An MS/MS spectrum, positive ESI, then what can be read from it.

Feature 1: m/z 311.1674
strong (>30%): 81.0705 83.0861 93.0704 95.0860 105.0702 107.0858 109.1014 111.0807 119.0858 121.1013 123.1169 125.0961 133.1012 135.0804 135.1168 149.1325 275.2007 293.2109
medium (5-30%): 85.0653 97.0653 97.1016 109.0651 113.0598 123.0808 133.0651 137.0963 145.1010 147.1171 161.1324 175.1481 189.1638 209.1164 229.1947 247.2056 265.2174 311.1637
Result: Tentative composition C17H27O3S+. Confidence 0.56. Observed at 9.5 min.

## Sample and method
Source given for the study: environmental samples
Acquired on: Q Exactive
Preparation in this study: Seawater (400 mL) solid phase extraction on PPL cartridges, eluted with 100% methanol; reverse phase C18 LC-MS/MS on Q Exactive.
Setting: nearshore
Depth (m): 10
Material: seawater dissolved organic matter
Extract: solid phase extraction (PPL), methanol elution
Method: C18 reverse phase, Q Exactive
Study: DOM samples from Aruba 2019
